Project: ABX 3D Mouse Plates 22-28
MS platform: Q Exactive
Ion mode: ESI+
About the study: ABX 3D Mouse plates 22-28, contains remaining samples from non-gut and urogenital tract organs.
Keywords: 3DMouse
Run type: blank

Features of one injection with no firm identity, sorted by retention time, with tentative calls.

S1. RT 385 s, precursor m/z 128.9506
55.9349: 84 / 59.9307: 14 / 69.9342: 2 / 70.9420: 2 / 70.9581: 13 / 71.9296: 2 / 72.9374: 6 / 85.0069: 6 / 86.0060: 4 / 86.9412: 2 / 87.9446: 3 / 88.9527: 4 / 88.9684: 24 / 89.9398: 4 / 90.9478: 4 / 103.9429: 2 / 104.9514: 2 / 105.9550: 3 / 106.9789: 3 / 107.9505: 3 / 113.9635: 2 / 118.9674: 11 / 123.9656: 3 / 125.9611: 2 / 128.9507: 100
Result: Reads as inorganic or metal-containing ion. (p = 0.80)

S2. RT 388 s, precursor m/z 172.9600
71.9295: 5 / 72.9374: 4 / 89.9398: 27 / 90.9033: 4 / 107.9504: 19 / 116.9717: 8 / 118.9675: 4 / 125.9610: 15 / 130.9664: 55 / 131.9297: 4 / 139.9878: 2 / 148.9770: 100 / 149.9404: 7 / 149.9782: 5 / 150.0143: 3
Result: Reads as inorganic or metal-containing ion. (p = 0.80)

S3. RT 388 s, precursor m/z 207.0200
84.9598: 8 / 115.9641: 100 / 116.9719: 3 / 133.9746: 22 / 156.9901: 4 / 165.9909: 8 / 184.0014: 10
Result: Reads as inorganic or metal-containing ion. A better scan would help confirm this. (p = 0.78)

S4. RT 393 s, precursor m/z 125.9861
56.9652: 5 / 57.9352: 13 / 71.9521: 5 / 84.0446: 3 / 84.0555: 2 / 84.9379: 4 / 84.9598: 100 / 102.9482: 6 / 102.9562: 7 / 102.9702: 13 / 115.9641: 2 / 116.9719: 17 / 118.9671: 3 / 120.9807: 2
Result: Reads as inorganic or metal-containing ion. (p = 0.80)

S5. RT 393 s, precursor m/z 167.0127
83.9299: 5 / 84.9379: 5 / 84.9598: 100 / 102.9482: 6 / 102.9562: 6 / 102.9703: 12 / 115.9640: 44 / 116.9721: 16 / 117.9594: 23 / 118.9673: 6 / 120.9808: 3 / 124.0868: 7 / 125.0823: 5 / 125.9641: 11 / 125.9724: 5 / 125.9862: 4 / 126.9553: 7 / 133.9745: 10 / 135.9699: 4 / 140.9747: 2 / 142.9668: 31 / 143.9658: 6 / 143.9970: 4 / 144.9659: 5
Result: Reads as inorganic or metal-containing ion. (p = 0.80)

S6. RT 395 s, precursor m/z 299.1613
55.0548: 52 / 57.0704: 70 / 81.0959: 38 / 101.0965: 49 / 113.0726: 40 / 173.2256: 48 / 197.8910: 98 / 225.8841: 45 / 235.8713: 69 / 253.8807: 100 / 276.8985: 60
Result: Ion formula C12H28O6P+; adduct and structure open. A better scan would help confirm this.

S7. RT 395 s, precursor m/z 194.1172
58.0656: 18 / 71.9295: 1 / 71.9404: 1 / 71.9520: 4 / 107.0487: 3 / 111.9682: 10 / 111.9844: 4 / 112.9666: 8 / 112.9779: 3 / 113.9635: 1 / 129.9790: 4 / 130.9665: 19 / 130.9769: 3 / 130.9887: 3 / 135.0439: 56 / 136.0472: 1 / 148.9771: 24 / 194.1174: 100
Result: Tentatively (4-carboxyphenyl)methyl-trimethylazanium, C[N+](C)(C)Cc1ccc(C(=O)O)cc1 (C11H16NO2, [M]+). (p = 0.53).
Possible structures for C11H16NO2 [M]+ (probability): (4-carboxyphenyl)methyl-trimethylazanium, C[N+](C)(C)Cc1ccc(C(=O)O)cc1, p=0.53; other, p=0.47
Peaks: 58.0656 C3H8N+; 107.0487 C7H7O+; 135.0439 C8H7O2+; 194.1174 precursor

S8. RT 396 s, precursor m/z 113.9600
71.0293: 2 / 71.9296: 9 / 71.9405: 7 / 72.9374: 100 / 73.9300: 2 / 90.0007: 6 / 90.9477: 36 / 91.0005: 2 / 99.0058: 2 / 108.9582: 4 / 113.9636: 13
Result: Reads as inorganic or metal-containing ion. (p = 0.80)

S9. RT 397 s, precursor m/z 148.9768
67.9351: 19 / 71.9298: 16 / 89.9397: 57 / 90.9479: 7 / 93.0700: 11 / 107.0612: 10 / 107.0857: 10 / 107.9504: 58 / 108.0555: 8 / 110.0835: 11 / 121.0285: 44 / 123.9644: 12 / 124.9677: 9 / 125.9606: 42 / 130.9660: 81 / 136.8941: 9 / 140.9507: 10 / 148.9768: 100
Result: Likely iron adduct ion: FeC2H7NO3+. (p = 0.97)

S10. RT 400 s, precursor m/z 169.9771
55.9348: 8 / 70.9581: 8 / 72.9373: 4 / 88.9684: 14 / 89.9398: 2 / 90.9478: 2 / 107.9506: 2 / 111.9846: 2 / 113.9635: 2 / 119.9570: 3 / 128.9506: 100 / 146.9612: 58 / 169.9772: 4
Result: Reads as inorganic or metal-containing ion. (p = 0.80)

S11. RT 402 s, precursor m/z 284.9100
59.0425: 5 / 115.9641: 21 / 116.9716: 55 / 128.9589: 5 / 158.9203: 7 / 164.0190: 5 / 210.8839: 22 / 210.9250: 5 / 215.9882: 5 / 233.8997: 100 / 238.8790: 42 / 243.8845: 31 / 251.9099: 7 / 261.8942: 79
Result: Reads as inorganic or metal-containing ion. (p = 0.80)

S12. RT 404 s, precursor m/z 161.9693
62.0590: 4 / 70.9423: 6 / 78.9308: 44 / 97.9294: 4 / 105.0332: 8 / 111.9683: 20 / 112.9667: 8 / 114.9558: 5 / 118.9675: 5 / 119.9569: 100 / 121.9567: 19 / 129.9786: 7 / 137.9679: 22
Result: Reads as inorganic or metal-containing ion. (p = 0.80)

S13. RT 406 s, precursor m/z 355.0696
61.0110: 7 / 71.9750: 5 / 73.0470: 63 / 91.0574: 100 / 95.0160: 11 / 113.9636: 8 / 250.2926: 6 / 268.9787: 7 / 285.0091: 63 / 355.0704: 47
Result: Reads as siloxane background ion. (p = 0.95)

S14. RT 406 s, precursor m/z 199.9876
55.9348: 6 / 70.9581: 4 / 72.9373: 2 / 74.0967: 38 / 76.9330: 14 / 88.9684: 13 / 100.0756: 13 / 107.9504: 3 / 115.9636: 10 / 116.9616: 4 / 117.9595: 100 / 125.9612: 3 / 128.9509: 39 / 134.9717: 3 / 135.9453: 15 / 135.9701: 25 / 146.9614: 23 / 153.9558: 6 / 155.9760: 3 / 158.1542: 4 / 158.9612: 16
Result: Reads as inorganic or metal-containing ion. (p = 0.80)

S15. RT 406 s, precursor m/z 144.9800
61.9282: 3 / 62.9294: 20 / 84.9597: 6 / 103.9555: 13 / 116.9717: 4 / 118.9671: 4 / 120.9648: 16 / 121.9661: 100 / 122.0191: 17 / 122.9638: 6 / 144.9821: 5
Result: Reads as inorganic or metal-containing ion. (p = 0.80)

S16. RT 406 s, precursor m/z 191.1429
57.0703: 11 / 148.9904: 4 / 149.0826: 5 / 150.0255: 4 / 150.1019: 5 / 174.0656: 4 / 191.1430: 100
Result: Tentative composition C13H19O+.
